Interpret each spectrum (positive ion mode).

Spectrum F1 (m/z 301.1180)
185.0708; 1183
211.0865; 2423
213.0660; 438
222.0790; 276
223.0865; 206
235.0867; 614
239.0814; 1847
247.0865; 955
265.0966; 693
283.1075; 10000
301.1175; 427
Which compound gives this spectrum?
Neutral losses: H2O to 283.1075. Tentatively 3,4,5-trihydroxy-1-(9H-pyrido[3,4-b]indol-1-yl)pentan-1-one, O=C(CC(O)C(O)CO)c1nccc2c1[nH]c1ccccc12 (C16H16N2O4, [M+H]+). Class: Harmala alkaloids. It comes off at 1.7 min.
Candidates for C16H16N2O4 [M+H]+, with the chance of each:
- 64% 3,4,5-trihydroxy-1-(9H-pyrido[3,4-b]indol-1-yl)pentan-1-one, O=C(CC(O)C(O)CO)c1nccc2c1[nH]c1ccccc12
- 3% 3,4,5-trihydroxy-2-(9H-pyrido[3,4-b]indol-1-yl)pentanal, O=CC(c1nccc2c1[nH]c1ccccc12)C(O)C(O)CO
- 33% not listed

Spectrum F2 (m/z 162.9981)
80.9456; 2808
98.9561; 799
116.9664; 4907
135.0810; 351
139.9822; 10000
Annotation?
Likely inorganic or metal-containing ion. It comes off at 1.7 min.

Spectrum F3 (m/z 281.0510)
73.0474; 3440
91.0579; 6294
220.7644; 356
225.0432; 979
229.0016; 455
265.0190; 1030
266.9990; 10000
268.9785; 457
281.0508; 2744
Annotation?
Likely siloxane background ion. It comes off at 1.8 min.

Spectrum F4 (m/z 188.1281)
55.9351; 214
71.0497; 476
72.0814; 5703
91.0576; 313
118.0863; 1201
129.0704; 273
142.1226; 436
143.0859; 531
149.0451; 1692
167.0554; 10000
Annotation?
Likely formula C9H17NO3 ([M+H]+, ion C9H18NO3+). Much of the strong signal is not assigned to this ion. It comes off at 1.9 min.

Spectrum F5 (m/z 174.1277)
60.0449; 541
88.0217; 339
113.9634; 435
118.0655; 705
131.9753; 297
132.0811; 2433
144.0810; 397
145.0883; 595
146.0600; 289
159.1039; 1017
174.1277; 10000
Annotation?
Neutral losses: C3H6 to 132.0811, C4H8 to 118.0655. [M+H]+ of C12H15N; a weak lead is 2,2,4-Trimethyl-1,2-dihydroquinoline, CC1=CC(C)(C)Nc2ccccc21 or something close to it. It comes off at 1.9 min.

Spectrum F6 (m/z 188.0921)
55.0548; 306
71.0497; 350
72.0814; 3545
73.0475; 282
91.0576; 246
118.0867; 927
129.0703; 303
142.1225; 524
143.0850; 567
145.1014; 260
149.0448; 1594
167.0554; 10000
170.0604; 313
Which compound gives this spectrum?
Likely siloxane background ion. It comes off at 1.9 min.

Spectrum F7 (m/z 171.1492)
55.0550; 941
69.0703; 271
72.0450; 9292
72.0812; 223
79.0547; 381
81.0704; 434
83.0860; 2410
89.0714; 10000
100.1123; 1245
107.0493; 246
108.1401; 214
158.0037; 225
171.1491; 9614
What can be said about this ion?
Likely formula C9H18N2O ([M+H]+, ion C9H19N2O+). It comes off at 1.9 min.
Candidates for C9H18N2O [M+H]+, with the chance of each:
- 28% 3-Cyclohexyl-1,1-dimethylurea, CN(C)C(=O)NC1CCCCC1
- 72% not listed

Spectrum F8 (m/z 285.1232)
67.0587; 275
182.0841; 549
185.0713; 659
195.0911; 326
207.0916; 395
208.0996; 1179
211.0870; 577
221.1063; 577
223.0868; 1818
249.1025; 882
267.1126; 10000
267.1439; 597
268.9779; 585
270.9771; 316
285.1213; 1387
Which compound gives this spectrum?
Neutral losses: H2O to 267.1126. [M+H]+ of C16H16N2O3; a weak lead is Fusarindole D, O=C(CCC(O)CO)c1nccc2c1[nH]c1ccccc12 or something close to it. Class: Harmala alkaloids. It comes off at 2.0 min.
Candidates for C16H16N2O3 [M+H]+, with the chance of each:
- 31% Fusarindole D, O=C(CCC(O)CO)c1nccc2c1[nH]c1ccccc12
- 8% Fusarindole E, O=C(c1nccc2c1[nH]c1ccccc12)C(O)CCCO
- 3% CC(O)C(O)CC(=O)c1nccc2c1[nH]c1ccccc12 (in silico)
- 58% not listed

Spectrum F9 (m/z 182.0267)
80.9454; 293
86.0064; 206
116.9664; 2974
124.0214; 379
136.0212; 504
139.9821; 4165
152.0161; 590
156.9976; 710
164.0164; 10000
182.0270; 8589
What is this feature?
Neutral losses: H2O to 164.0164. Likely formula C8H7NO2S ([M+H]+, ion C8H8NO2S+). It comes off at 2.0 min.
Candidates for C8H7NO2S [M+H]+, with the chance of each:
- 21% OCc1ccc(-c2nccs2)o1 (in silico)
- 79% not listed

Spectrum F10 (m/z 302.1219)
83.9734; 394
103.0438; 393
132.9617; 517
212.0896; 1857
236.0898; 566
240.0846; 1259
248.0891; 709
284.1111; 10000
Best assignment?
Neutral losses: H2O to 284.1111. Best ion formula, uncertain: C16H17N2O4+. What was isolated is the M+1 isotope of that ion. It comes off at 2.0 min.

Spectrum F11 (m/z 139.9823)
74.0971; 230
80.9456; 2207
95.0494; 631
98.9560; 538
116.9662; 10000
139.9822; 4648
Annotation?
Likely inorganic or metal-containing ion. It comes off at 2.1 min.

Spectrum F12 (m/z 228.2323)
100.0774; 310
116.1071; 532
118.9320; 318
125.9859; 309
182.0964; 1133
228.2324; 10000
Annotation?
Ion formula C14H30NO+; adduct and structure open. This scan alone may not settle the call. It comes off at 2.1 min.

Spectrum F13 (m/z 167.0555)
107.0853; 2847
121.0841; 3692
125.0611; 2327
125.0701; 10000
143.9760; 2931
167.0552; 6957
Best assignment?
Likely inorganic or metal-containing ion. This scan alone may not settle the call. It comes off at 2.1 min.

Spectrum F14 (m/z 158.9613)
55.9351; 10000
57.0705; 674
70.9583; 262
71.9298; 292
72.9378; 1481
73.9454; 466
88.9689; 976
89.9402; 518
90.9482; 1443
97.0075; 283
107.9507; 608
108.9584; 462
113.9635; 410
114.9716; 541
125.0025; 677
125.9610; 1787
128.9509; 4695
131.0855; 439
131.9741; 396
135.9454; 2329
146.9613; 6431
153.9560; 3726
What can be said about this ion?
Likely inorganic or metal-containing ion. It comes off at 2.1 min.

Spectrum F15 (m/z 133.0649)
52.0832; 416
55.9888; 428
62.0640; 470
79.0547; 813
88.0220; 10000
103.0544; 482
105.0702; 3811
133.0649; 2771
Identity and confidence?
Neutral losses: CO to 105.0702. Ion formula C9H9O+; adduct and structure open. Much of the strong signal is not assigned to this ion. It comes off at 2.2 min.

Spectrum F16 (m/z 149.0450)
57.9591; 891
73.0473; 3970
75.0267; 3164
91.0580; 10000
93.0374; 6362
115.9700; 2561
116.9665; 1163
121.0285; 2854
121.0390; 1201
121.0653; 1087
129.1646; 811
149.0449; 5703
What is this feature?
No formula scored well. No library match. It comes off at 2.2 min.

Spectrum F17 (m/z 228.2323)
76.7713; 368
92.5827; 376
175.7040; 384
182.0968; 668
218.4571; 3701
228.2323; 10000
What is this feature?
Best ion formula, uncertain: C14H30NO+. This scan alone may not settle the call. It comes off at 2.2 min.

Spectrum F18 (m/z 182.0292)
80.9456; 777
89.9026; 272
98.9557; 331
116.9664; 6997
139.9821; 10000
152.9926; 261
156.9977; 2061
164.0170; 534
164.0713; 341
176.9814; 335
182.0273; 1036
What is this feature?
Likely inorganic or metal-containing ion. It comes off at 2.2 min.

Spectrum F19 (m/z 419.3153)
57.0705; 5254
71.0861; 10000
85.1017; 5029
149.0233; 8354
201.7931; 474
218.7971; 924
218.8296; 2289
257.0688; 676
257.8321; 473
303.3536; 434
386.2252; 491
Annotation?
Likely formula C26H42O4 ([M+H]+, ion C26H43O4+). Class: Benzene and substituted derivatives. It comes off at 2.2 min.
Candidates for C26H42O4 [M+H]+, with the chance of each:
- 30% Diisononyl phthalate, CC(C)CCCCCCOC(=O)c1ccccc1C(=O)OCCCCCCC(C)C
- 5% Bis(3,5,5-trimethylhexyl) phthalate, CC(CCOC(=O)c1ccccc1C(=O)OCCC(C)CC(C)(C)C)CC(C)(C)C
- 3% bis(2,4-dimethylheptyl) benzene-1,2-dicarboxylate, CCCC(C)CC(C)COC(=O)c1ccccc1C(=O)OCC(C)CC(C)CCC
- 62% not listed

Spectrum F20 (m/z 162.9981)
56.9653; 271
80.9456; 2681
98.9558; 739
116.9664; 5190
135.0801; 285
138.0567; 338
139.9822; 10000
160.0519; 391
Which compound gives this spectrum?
Likely inorganic or metal-containing ion. It comes off at 2.3 min.

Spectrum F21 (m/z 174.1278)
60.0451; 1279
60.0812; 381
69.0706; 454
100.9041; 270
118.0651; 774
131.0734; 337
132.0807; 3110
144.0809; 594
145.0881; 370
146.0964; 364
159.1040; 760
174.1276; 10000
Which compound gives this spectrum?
Neutral losses: C2H4 to 146.0964, C3H6 to 132.0807, C4H8 to 118.0651. Likely 2,2,4-Trimethyl-1,2-dihydroquinoline, CC1=CC(C)(C)Nc2ccccc21 (C12H15N, [M+H]+). Class: Quinolines and derivatives. It comes off at 2.4 min.
Candidates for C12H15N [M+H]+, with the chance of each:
- 82% 2,2,4-Trimethyl-1,2-dihydroquinoline, CC1=CC(C)(C)Nc2ccccc21
- 18% not listed

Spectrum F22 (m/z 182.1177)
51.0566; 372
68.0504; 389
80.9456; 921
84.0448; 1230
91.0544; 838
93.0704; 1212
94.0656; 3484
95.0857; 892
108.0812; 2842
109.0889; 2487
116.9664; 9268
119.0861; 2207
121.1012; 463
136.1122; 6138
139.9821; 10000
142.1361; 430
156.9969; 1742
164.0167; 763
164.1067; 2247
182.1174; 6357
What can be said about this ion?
Neutral losses: H2O to 164.1067, CH2O2 to 136.1122. Ion formula C10H16NO2+; adduct and structure open. It comes off at 2.4 min.

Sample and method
The study covers: Botrytis cinerea, Bacillus subtilis
Acquired on: Q Exactive HF
Method: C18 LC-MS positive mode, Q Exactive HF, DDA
Study: Botrytis-Bacillus - Interaction
